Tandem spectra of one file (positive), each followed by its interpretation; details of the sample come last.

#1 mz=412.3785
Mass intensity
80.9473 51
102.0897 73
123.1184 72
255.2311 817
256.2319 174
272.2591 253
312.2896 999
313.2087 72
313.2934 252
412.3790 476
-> Ion C25H50NO3+, likely [M+H]+ of C25H49NO3; structure open. Likely class: Fatty Acyls. A better scan would help confirm this. Confidence 0.86. tR 7.2 min.
Fragment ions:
- m/z 255.2311 C16H31O2+ loss of C9H19NO
- m/z 312.2896 C19H38NO2+ loss of C6H12O
- m/z 412.3790 precursor
Ranked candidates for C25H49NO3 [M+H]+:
- CCCCCCCCCCCCCC(=O)OCCN1C(C)(C)CC(O)CC1(C)C (in silico) 18%
- other 82%

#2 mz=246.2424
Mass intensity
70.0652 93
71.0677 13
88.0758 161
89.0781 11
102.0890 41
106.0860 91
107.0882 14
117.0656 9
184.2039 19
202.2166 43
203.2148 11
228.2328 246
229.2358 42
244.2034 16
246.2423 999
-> The ion is C14H32NO2+. A better scan would help confirm this. Confidence 0.98. tR 5.1 min.
Fragment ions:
- m/z 202.2166 C12H28NO+ loss of C2H4O
- m/z 246.2423 precursor

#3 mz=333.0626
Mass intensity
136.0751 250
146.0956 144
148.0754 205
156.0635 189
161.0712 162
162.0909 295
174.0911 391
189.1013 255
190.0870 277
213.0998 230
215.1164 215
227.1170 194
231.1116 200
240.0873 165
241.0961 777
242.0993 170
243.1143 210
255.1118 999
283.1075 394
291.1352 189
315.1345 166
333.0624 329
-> The ion is C12H14N4NaO4S+. This ion alone may not settle the call. tR 4.5 min.

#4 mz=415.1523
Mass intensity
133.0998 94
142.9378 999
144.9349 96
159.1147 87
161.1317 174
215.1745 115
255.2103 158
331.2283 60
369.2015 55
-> Low-mass fragments fit 161.1317 C12H17+, 133.0998 C10H13+. Formula: undetermined. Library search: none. tR 5.3 min.

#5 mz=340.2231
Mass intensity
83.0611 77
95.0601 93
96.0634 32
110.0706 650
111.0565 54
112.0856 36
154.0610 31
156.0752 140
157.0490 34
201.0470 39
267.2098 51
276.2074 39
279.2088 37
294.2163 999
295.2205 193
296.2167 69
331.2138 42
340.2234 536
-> Ion C17H30N3O4+, likely [M+H]+ of C17H29N3O4; structure open. Likely class: Carboxylic acids and derivatives. Confidence 0.71. tR 4.4 min.
Fragment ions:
- m/z 95.0601 C5H7N2+
- m/z 110.0706 C5H8N3+
- m/z 156.0752 C6H10N3O2+ loss of C11H20O2
- m/z 294.2163 C16H28N3O2+ loss of CH2O2
- m/z 340.2234 precursor
Ranked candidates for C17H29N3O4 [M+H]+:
- CCCCCCCCC(O)CC(=O)NC(Cc1cnc[nH]1)C(=O)O (in silico) 7%
- CCCCCCCCCC(O)C(=O)NC(Cc1cnc[nH]1)C(=O)O (in silico) 6%
- other 87%

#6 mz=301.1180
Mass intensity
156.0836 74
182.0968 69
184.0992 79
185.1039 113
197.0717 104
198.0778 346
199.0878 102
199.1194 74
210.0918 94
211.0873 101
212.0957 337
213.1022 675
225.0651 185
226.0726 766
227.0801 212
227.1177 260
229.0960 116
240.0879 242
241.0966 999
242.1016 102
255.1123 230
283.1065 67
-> Ion C16H17N2O4+, likely [M+H]+ of C16H16N2O4; structure open. Confidence 0.77. tR 4.4 min.
Fragment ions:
- m/z 198.0778 C12H10N2O+•
- m/z 210.0918 C14H12NO+ loss of C2H5NO3
- m/z 213.1022 C13H13N2O+ loss of C3H4O3
- m/z 225.0651 C13H9N2O2+ loss of C3H8O2
- m/z 226.0726 C13H10N2O2+•
- m/z 227.0801 C13H11N2O2+ loss of C3H6O2
- m/z 227.1177 C14H15N2O+ loss of C2H2O3
- m/z 229.0960 C13H13N2O2+ loss of C3H4O2
- m/z 240.0879 C14H12N2O2+•
- m/z 241.0966 C14H13N2O2+ loss of C2H4O2
- m/z 255.1123 C15H15N2O2+ loss of CH2O2
- m/z 283.1065 C16H15N2O3+ loss of H2O

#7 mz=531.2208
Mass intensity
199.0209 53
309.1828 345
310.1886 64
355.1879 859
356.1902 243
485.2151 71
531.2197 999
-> Ion C26H36NaO10+, likely [M+Na]+ of C26H36O10; structure open. Confidence 0.90. tR 6.0 min.
Fragment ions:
- m/z 199.0209 C6H8NaO6+
- m/z 485.2151 C25H34NaO8+ loss of CH2O2
- m/z 531.2197 precursor

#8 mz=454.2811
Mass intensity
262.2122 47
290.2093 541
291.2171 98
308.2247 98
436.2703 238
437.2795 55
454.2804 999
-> Ion C24H40NO7+, likely [M+H]+ of C24H39NO7; structure open. Confidence 0.87. tR 4.6 min.
Fragment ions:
- m/z 290.2093 C18H28NO2+ loss of C6H12O5
- m/z 291.2171 C15H31O5+ loss of C9H9NO2
- m/z 436.2703 C24H38NO6+ loss of H2O
- m/z 454.2804 precursor

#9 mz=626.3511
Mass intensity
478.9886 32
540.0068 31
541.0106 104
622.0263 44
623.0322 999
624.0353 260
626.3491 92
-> Tentative composition C32H52NO11+. A better scan would help confirm this. Much of the strong signal is not assigned to this ion. tR 4.7 min.

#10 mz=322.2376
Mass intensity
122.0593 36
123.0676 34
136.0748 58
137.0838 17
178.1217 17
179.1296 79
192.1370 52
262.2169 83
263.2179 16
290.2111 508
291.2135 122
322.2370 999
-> [M+H]+ of C19H31NO3; a weak lead is methyl 12-(5-hydroxy-6-methyl-2-pyridinyl)dodecanoate, COC(=O)CCCCCCCCCCCc1ccc(O)c(C)n1 or something close to it. Confidence 0.50. tR 5.4 min.
Fragment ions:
- m/z 122.0593 C7H8NO+
- m/z 136.0748 C8H10NO+ loss of C11H22O2
- m/z 179.1296 C11H17NO+•
- m/z 192.1370 C12H18NO+ loss of C7H14O2
- m/z 262.2169 C17H28NO+ loss of C2H4O2
- m/z 290.2111 C18H28NO2+ loss of CH4O
- m/z 322.2370 precursor
Ranked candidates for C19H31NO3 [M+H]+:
- methyl 12-(5-hydroxy-6-methyl-2-pyridinyl)dodecanoate, COC(=O)CCCCCCCCCCCc1ccc(O)c(C)n1 27%
- other 73%

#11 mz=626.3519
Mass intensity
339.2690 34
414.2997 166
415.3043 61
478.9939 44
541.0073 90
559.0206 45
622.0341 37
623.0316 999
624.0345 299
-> Ion C32H52NO11+, likely [M+H]+ of C32H51NO11; structure open. Much of the strong signal is not assigned to this ion. tR 5.4 min.

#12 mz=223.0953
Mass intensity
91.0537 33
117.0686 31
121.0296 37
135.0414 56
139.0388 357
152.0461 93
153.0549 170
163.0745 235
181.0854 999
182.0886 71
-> The ion is C12H15O4+. Confidence 1.00. tR 5.2 min.
Fragment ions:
- m/z 139.0388 C7H7O3+ loss of C5H8O
- m/z 153.0549 C8H9O3+ loss of C4H6O
- m/z 163.0745 C10H11O2+ loss of C2H4O2
- m/z 181.0854 C10H13O3+ loss of C2H2O
Ranked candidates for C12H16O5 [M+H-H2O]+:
- CMPF, CCCc1oc(CCC(=O)O)c(C(=O)O)c1C 30%
- other 70%

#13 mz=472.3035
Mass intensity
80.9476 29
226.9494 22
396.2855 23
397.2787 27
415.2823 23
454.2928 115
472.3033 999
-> [M+Na]+ of C26H43NO5; probably Glycoursodeoxycholic acid, CC(CCC(=O)NCC(=O)O)C1CCC2C3C(O)CC4CC(O)CCC4(C)C3CCC12C or a near isomer. Likely class: Steroids and steroid derivatives. Confidence 0.71. tR 5.9 min.
Fragment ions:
- m/z 454.2928 C26H41NNaO4+ loss of H2O
- m/z 472.3033 precursor
Ranked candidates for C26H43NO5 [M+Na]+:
- Glycoursodeoxycholic acid, CC(CCC(=O)NCC(=O)O)C1CCC2C3C(O)CC4CC(O)CCC4(C)C3CCC12C 48%
- other 52%

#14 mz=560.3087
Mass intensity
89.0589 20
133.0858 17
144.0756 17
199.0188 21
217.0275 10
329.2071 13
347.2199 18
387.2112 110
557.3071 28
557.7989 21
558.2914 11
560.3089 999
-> Low-mass fragments fit 144.0756 C5H10N3O2+, 133.0858 C6H13O3+, 89.0589 C4H9O2+. Formula: undetermined. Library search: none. tR 4.6 min.

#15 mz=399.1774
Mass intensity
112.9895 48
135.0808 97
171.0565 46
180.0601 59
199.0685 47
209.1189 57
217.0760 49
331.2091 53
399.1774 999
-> Likely Bisphenol A bis(2,3-dihydroxypropyl) ether, CC(C)(c1ccc(OCC(O)CO)cc1)c1ccc(OCC(O)CO)cc1 (C21H28O6, [M+Na]+). tR 4.8 min.

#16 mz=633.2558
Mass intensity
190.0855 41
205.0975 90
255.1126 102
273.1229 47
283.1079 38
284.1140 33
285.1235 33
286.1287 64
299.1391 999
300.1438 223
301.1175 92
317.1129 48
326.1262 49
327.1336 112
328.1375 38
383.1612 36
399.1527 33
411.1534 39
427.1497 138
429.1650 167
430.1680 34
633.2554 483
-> Tentative composition C33H37N4O9+. Confidence 0.66. tR 5.8 min.
Fragment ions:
- m/z 190.0855 C11H12NO2+
- m/z 205.0975 C11H13N2O2+
- m/z 255.1126 C15H15N2O2+
- m/z 273.1229 C15H17N2O3+
- m/z 286.1287 C13H20NO6+
- m/z 299.1391 C17H19N2O3+
- m/z 301.1175 C16H17N2O4+
- m/z 317.1129 C16H17N2O5+
- m/z 326.1262 C21H16N3O+
- m/z 327.1336 C18H19N2O4+
- m/z 429.1650 C22H25N2O7+
- m/z 633.2554 precursor

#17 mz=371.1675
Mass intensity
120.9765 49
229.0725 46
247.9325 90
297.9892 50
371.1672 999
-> Tentative composition C16H28NaO8+. A better scan would help confirm this. tR 4.6 min.

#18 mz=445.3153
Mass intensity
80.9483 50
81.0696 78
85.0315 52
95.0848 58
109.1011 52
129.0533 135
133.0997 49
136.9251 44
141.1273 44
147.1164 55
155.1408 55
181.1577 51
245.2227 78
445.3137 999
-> Tentative composition C24H45O7+. Confidence 0.56. tR 6.9 min.
Fragment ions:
- m/z 81.0696 C6H9+
- m/z 95.0848 C7H11+
- m/z 109.1011 C8H13+
- m/z 129.0533 C6H9O3+
- m/z 133.0997 C10H13+
- m/z 141.1273 C9H17O+
- m/z 147.1164 C11H15+
- m/z 181.1577 C12H21O+
- m/z 445.3137 precursor

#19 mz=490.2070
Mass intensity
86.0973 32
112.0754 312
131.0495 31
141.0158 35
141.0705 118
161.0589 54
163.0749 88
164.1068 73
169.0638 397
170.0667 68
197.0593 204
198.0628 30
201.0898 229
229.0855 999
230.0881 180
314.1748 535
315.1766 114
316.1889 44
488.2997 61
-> Ion C25H32NO9+, likely [M+H]+ of C25H31NO9; structure open. Likely class: Organooxygen compounds. Confidence 0.88. tR 4.9 min.
Fragment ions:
- m/z 112.0754 C6H10NO+
- m/z 161.0589 C10H9O2+
- m/z 163.0749 C10H11O2+
- m/z 164.1068 C10H14NO+
- m/z 169.0638 C12H9O+
- m/z 197.0593 C13H9O2+
- m/z 201.0898 C13H13O2+
- m/z 229.0855 C14H13O3+
- m/z 314.1748 C19H24NO3+ loss of C6H8O6
- m/z 316.1889 C19H26NO3+ loss of C6H6O6
Ranked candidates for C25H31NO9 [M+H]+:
- COc1cc(C=CC=CC=CC(=O)N2CCCCC2)ccc1OC1OC(C(=O)O)C(O)C(O)C1O (in silico) 15%
- other 85%

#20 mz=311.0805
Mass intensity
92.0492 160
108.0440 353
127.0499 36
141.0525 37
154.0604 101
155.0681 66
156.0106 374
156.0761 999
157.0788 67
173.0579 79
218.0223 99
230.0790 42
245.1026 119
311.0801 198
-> Likely Sulfadimethoxine, COc1cc(NS(=O)(=O)c2ccc(N)cc2)nc(OC)n1 (C12H14N4O4S, [M+H]+). Likely class: Benzene and substituted derivatives. Confidence 0.79. tR 4.5 min.
Fragment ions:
- m/z 92.0492 C6H6N+ from *c1ccc(N)cc1
- m/z 108.0440 C6H6NO+
- m/z 154.0604 C6H8N3O2+ from *Nc1cc(OC)nc(OC)n1
- m/z 156.0106 C6H6NO2S+ from *S(=O)(=O)c1ccc(N)cc1
- m/z 156.0761 C6H10N3O2+ from *Nc1cc(OC)nc(OC)n1
- m/z 218.0223 C6H8N3O4S+ from *S(=O)(=O)Nc1cc(OC)nc(OC)n1
- m/z 245.1026 C12H13N4O2+ loss of H2O2S
- m/z 311.0801 precursor
Ranked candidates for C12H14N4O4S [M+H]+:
- Sulfadimethoxine, COc1cc(NS(=O)(=O)c2ccc(N)cc2)nc(OC)n1 79%
- sulphamoprine, COc1cc(OC)nc(NS(=O)(=O)c2ccc(N)cc2)n1 9%
- Sulfadoxine, COc1ncnc(NS(=O)(=O)c2ccc(N)cc2)c1OC 5%
- other 7%

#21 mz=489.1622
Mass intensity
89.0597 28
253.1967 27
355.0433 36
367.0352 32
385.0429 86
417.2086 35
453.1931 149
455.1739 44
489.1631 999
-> Precursor loses H2S to 455.1739. Low-mass fragments fit 89.0597 C4H9O2+. Formula: undetermined. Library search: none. tR 4.5 min.

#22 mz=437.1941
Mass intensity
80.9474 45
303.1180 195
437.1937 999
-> Tentative composition C24H30NaO6+. A better scan would help confirm this. Confidence 0.90. tR 6.3 min.
Fragment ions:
- m/z 303.1180 C15H20NaO5+ loss of C9H10O
- m/z 437.1937 precursor
Ranked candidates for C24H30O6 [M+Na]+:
- Dimethyldibenzylidene sorbitol, Cc1ccc(C2OC3COC(c4ccc(C)c(C)c4)OC3C(C(O)CO)O2)cc1C 28%
- CCc1ccc(C2OC3COC(c4ccc(CC)cc4)OC3C(C(O)CO)O2)cc1 9%
- other 63%

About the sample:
Source: Homo sapiens
MS platform: maXis
Preparation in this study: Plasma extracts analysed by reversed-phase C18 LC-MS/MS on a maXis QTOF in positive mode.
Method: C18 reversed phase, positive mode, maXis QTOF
Material: blood plasma
Project: ONR - Human-Plasma - QTOF
Repository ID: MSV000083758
